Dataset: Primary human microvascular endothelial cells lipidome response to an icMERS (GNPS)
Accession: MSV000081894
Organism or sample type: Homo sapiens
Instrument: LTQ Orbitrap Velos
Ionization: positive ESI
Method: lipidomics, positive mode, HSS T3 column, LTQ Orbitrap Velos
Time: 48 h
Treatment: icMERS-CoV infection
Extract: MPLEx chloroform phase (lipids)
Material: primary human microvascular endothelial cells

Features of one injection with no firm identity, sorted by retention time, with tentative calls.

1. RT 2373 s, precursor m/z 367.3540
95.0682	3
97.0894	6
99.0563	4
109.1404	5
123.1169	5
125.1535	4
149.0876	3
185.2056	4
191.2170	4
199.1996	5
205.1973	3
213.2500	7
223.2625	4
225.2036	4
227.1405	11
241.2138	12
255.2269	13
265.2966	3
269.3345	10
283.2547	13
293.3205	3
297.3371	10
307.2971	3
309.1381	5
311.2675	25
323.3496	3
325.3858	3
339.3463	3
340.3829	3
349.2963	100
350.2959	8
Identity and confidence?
Composition C24H47O2+; not identified further. This scan alone may not settle the call. Much of the strong signal is not assigned to this ion.

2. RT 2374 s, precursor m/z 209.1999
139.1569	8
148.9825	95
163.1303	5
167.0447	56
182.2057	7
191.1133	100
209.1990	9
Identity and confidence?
Composition C13H25N2+; not identified further. This scan alone may not settle the call. Much of the strong signal is not assigned to this ion.

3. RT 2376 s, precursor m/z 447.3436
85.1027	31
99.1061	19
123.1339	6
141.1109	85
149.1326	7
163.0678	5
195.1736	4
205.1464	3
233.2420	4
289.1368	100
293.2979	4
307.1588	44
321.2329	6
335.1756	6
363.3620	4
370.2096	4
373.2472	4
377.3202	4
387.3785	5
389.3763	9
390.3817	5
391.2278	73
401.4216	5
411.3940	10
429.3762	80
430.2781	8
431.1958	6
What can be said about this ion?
Tentative composition C28H47O4+. Much of the strong signal is not assigned to this ion.

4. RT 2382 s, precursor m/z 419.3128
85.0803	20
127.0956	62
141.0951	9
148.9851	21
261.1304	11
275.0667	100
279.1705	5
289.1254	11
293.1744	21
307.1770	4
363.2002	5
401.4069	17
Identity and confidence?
Composition C26H43O4+; not identified further. This scan alone may not settle the call. Much of the strong signal is not assigned to this ion.

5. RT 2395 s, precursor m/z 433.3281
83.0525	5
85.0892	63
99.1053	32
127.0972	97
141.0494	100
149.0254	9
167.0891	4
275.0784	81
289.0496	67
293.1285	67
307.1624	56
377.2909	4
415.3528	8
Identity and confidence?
Tentative composition C27H45O4+. This scan alone may not settle the call. Much of the strong signal is not assigned to this ion.

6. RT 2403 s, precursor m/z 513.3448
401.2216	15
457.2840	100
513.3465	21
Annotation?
Assigned ions: 457.2840 C28H42O3P+, 401.2216 C24H34O3P+. Tentative composition C32H50O3P+.
Chance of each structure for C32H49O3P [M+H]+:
  0.12 CC(C)COp1oc2c(C(C)(C)C)cc(C(C)(C)C)cc2c2cc(C(C)(C)C)cc(C(C)(C)C)c2o1
  0.08 CCCCOp1oc2c(C(C)(C)C)cc(C(C)(C)C)cc2c2cc(C(C)(C)C)cc(C(C)(C)C)c2o1 (in silico)
  0.04 CC(C)COp1oc2c(CC(C)C)cc(CC(C)C)cc2c2cc(CC(C)C)cc(CC(C)C)c2o1
  0.76 none of these

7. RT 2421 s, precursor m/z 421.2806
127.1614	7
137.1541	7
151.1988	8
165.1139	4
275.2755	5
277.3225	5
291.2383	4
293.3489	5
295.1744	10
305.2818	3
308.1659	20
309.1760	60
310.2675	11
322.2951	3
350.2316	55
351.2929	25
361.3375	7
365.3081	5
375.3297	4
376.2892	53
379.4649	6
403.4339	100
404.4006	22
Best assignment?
Tentative composition C27H37N2O2+. This scan alone may not settle the call.

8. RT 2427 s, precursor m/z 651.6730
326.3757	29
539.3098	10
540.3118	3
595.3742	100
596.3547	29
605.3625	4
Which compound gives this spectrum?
Composition C42H87N2O2+; not identified further. This scan alone may not settle the call. Much of the strong signal is not assigned to this ion.

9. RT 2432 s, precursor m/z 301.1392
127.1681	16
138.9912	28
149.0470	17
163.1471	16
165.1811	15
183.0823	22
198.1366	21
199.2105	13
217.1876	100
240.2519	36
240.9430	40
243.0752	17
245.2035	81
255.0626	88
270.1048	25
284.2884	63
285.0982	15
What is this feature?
Tentative composition C16H22NaO4+. This scan alone may not settle the call.

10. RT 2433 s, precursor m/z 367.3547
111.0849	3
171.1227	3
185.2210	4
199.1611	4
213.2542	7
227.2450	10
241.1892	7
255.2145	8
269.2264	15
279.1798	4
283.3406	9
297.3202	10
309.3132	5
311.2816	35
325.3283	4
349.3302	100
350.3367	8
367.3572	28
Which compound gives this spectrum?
Tentative composition C24H47O2+. Much of the strong signal is not assigned to this ion.

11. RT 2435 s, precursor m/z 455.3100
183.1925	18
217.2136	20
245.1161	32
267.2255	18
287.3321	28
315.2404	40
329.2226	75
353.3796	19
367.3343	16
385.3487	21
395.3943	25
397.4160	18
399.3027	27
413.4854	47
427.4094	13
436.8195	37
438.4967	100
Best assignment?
Tentative composition C27H44NaO4+. This ion alone may not settle the call.

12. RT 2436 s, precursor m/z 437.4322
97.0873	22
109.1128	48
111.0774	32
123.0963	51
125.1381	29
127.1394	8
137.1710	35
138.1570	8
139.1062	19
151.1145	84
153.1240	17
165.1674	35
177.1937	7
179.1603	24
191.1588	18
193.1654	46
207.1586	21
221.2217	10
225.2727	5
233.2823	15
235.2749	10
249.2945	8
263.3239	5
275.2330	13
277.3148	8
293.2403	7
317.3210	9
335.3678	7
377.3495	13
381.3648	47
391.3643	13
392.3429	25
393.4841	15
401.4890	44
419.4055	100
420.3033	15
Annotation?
Composition C29H57O2+; not identified further. This scan alone may not settle the call. Much of the strong signal is not assigned to this ion.

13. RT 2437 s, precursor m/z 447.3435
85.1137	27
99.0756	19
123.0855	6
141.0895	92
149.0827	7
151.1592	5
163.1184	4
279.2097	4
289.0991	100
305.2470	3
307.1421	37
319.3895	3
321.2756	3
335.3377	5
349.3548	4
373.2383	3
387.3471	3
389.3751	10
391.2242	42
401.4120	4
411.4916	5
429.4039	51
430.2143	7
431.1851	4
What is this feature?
Tentative composition C28H47O4+. Much of the strong signal is not assigned to this ion.

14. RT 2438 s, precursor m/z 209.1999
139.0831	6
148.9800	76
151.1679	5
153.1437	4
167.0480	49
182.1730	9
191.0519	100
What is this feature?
Composition C13H25N2+; not identified further. This scan alone may not settle the call. Much of the strong signal is not assigned to this ion.

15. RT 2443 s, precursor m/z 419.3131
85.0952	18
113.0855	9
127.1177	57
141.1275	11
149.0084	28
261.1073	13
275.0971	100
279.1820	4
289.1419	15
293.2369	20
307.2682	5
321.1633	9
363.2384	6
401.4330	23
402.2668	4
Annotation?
Composition C26H43O4+; not identified further. This scan alone may not settle the call. Much of the strong signal is not assigned to this ion.
